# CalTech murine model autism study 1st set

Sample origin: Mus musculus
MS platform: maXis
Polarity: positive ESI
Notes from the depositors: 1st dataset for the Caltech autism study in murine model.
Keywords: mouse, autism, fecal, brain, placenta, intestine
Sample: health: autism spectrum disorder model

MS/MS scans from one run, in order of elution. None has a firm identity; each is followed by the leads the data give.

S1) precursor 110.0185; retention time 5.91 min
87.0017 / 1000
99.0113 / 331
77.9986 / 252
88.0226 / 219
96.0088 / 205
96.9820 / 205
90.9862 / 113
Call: Probably not a sample metabolite as such: magnesium adduct ion, MgC2H7O2Na+.

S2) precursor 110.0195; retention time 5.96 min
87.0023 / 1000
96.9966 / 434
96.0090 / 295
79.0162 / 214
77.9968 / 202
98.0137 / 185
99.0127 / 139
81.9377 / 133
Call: Probably not a sample metabolite as such: magnesium adduct ion, MgC2H7O2Na+.

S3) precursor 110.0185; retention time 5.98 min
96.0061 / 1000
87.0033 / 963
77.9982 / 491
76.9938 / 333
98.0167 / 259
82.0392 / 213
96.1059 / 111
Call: Probably not a sample metabolite as such: magnesium adduct ion, MgC2H7O2Na+. This scan alone may not settle the call.

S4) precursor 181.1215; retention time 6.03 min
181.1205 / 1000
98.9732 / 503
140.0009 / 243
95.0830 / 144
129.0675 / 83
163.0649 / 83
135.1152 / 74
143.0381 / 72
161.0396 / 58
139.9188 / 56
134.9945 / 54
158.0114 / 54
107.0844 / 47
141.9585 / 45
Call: Tentative composition C11H17O2+. This scan alone may not settle the call.

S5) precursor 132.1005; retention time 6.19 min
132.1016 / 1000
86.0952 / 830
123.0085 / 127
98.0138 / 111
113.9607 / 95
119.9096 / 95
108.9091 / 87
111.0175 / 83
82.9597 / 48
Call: Losses from the precursor: CH2O2 to 86.0952.

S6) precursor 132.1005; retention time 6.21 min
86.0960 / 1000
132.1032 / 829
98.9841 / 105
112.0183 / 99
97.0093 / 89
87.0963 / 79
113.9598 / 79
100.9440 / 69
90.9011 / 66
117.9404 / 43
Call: Losses from the precursor: CH2O2 to 86.0960.

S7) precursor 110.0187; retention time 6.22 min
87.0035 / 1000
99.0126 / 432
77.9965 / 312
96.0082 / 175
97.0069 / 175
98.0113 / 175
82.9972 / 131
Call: Probably not a sample metabolite as such: magnesium adduct ion, MgC2H7O2Na+.

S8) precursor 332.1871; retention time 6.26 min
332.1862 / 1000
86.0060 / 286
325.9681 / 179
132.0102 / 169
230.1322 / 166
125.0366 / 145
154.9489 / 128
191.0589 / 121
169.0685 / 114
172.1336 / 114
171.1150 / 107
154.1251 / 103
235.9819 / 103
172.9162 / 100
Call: Not annotated.

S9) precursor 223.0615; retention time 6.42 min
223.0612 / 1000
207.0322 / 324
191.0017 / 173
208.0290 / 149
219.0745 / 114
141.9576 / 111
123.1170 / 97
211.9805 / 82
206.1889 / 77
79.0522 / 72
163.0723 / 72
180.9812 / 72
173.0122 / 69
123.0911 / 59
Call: Unassigned.

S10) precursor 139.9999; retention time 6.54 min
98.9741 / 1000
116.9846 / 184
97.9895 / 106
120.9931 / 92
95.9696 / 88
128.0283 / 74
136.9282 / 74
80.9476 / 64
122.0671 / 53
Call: Likely inorganic or metal-containing ion.

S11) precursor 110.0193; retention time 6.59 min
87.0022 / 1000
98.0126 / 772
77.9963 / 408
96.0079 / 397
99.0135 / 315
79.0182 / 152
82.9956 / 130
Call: Probably not a sample metabolite as such: magnesium adduct ion, MgC2H7O2Na+. This scan alone may not settle the call.

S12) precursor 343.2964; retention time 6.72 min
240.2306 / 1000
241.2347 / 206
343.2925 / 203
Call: The ion is C19H39N2O3+. Likely class: Carboxylic acids and derivatives. This scan alone may not settle the call.
Peak assignments: 240.2306: C15H30NO+; 343.2925: C19H39N2O3+ (precursor)

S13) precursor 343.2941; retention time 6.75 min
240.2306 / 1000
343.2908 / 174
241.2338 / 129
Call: The ion is C19H39N2O3+. This scan alone may not settle the call.
Peak assignments: 240.2306: C15H30NO+; 343.2908: C19H39N2O3+ (precursor)

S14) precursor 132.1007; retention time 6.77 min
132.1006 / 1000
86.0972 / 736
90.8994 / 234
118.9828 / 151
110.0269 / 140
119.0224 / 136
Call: C6H14NO2+; most likely C6H13NO2 as [M+H]+. No structure assigned. Likely class: Carboxylic acids and derivatives. This scan alone may not settle the call.
Possible structures for C6H13NO2 [M+H]+ (probability): Leucine, CC(C)CC(N)C(=O)O (43%); Isoleucine, CCC(C)C(N)C(=O)O (5%); none of these (52%)
Peak assignments: 86.0972: C5H12N+ (CH2O2 lost); 132.1006: C6H14NO2+ (precursor)

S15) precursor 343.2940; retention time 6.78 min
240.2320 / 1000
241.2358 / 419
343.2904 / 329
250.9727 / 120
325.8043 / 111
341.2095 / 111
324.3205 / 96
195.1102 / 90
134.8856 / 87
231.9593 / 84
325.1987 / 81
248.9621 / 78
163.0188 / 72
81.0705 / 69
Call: Tentative composition C19H39N2O3+. Likely class: Carboxylic acids and derivatives.
Peak assignments: 81.0705: C6H9+; 240.2320: C15H30NO+; 343.2904: C19H39N2O3+ (precursor)
